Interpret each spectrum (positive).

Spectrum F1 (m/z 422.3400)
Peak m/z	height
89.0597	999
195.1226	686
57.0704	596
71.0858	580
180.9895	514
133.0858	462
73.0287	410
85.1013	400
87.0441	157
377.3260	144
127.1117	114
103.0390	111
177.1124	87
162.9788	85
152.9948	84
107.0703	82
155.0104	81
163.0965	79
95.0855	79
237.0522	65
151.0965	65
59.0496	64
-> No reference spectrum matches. No formula scored well. Fragments with one fitting formula: 107.0703 C4H11O3+, 103.0390 C4H7O3+, 95.0855 C7H11+, 89.0597 C4H9O2+, 87.0441 C4H7O2+, 85.1013 C6H13+, 73.0287 C3H5O2+, 71.0858 C5H11+, 59.0496 C3H7O+, 57.0704 C4H9+. Possible markers: 89.0597 (polyethylene glycol unit). Eluted at 5.1 min.

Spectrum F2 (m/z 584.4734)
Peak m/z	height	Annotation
89.0598	999	C4H9O2+
133.0859	464	C6H13O3+
71.0858	268	C5H11+
57.0704	247	C4H9+
85.1013	185	C6H13+
177.1122	167	C8H17O4+
73.0651	73	C4H9O+
87.0441	64	C4H7O2+
97.1011	50	C7H13+
59.0496	49	C3H7O+
117.0910	48	C6H13O2+
285.2776	41	C18H37O2+
103.0753	41	C5H11O2+
90.0630	40
83.0857	39
69.0702	37
371.2277	34
567.4490	30
111.1167	29
447.3466	24
99.1168	23
221.1381	22
-> Tentatively CCCCCCCCCCCCCCOCCOCCOCCOCCOCCOCCOCCOCCO or a related isomer (C30H62O9, [M+NH4]+). Estimated probability 0.50. Eluted at 5.1 min.
Ranked candidates for C30H62O9 [M+NH4]+: CCCCCCCCCCCCCCOCCOCCOCCOCCOCCOCCOCCOCCO 50%; none of these 50%

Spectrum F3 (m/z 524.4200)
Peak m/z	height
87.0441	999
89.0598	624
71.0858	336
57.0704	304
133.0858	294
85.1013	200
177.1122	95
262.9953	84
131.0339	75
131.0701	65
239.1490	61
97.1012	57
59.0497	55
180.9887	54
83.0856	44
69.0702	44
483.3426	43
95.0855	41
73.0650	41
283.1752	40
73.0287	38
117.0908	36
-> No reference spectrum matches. No formula scored well. Fragments with one fitting formula: 97.1012 C7H13+, 89.0598 C4H9O2+, 87.0441 C4H7O2+, 85.1013 C6H13+, 71.0858 C5H11+, 59.0497 C3H7O+, 57.0704 C4H9+. Possible markers: 89.0598 (polyethylene glycol unit). Eluted at 5.1 min.

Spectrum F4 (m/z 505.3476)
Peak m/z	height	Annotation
505.3485	999	precursor
180.9897	780
262.9949	648
201.1118	603	C10H17O4+
89.0597	495
235.0002	418
199.0235	405
71.0859	318	C5H11+
152.9948	292
57.0704	289	C4H9+
185.1176	285	C10H17O3+
133.0859	255
95.0854	221	C7H11+
213.1119	220	C11H17O4+
162.9790	210
289.1640	206
121.1012	202	C9H13+
167.1068	145	C10H15O2+
225.1096	134	C10H18NaO4+
217.0343	130
244.9834	129
93.0697	125	C7H9+
-> C28H50NaO6+; most likely C28H50O6 as [M+Na]+. No structure assigned. Estimated probability 0.80. Eluted at 5.1 min.

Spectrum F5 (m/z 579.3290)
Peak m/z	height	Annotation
262.9948	999	C8H8O8P+
180.9895	918	C4H6O6P+
235.0001	515	C7H8O7P+
319.0573	189
244.9843	188	C8H6O7P+
152.9947	168	C3H6O5P+
162.9790	167	C4H4O5P+
219.0054	161	C7H8O6P+
237.0522	156	C8H14O6P+
216.9896	96	C7H6O6P+
449.1935	89	C20H34O9P+
375.1203	80
263.9981	76
145.0048	64	C5H6O3P+
293.1141	60	C12H22O6P+
393.1312	57	C16H26O9P+
191.0103	56	C6H8O5P+
55.0183	52	C3H3O+
57.0704	43	C4H9+
207.0054	43	C6H8O6P+
101.0233	37
236.0034	36
-> Ion formula probably C28H52O10P+. Estimated probability 0.67. Eluted at 5.1 min.

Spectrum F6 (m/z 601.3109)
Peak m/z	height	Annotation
601.3113	999	precursor
315.0959	649	C12H21NaO6P+
259.0339	464	C8H13NaO6P+
179.0679	413	C8H12NaO3+
499.2428	177
527.2376	151	C24H41NaO9P+
213.0287	108	C7H11NaO4P+
177.0287	98	C4H11NaO4P+
545.2483	89	C24H43NaO10P+
316.0999	79
471.1747	66	C20H33NaO9P+
443.1804	58	C19H33NaO8P+
500.2463	43
215.0445	40	C7H13NaO4P+
528.2401	40
369.1063	39	C15H23NaO7P+
260.0379	36
287.1012	36	C11H21NaO5P+
241.0236	31	C8H11NaO5P+
180.0711	31
233.0925	27
231.0394	26	C7H13NaO5P+
-> C28H51NaO10P+; most likely C28H51O10P as [M+Na]+. No structure assigned. Estimated probability 0.84. Eluted at 5.1 min.

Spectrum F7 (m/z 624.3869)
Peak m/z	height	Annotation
262.9948	999	C8H8O8P+
180.9895	918	C4H6O6P+
235.0001	410	C7H8O7P+
449.1933	213
319.0574	190	C12H16O8P+
244.9843	183	C8H6O7P+
237.0523	155	C8H14O6P+
219.0054	141	C7H8O6P+
162.9790	136	C4H4O5P+
375.1201	110
152.9947	105	C3H6O5P+
293.1143	83	C12H22O6P+
263.9983	72
216.9896	71	C7H6O6P+
393.1307	66
505.2557	49
450.1971	47
191.0103	46	C6H8O5P+
57.0704	44	C4H9+
55.0183	37
145.0049	36
447.3479	35
-> Ion formula probably C30H59NO10P+. Estimated probability 0.67. Eluted at 5.1 min.

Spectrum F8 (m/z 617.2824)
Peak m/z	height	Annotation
617.2881	999	precursor
89.0597	386	C4H9O2+
59.0496	313	C3H7O+
71.0858	241	C5H11+
133.0859	230	C6H13O3+
57.0703	222	C4H9+
95.0857	184	C7H11+
87.0440	175	C4H7O2+
109.1012	152	C8H13+
269.1358	146
317.1718	135
81.0699	92	C6H9+
85.1012	91	C6H13+
117.0911	75	C6H13O2+
93.0697	74	C7H9+
99.0440	72	C5H7O2+
121.1015	71	C9H13+
83.0856	63	C6H11+
97.0650	56	C6H9O+
447.3437	55
73.0286	54	C3H5O2+
107.0856	53	C8H11+
-> Ion formula probably C28H51KO10P+. This ion alone may not settle the call. Estimated probability 0.63. Eluted at 5.1 min.

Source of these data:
Species: Homo sapiens
Mass spectrometer: Q Exactive
Study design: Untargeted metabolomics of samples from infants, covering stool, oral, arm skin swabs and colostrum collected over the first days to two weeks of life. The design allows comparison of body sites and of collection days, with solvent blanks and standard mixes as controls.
Time: day 2
Extract: ethanol-water (9:1)
Method: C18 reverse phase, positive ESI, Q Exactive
Material: oral cavity swab
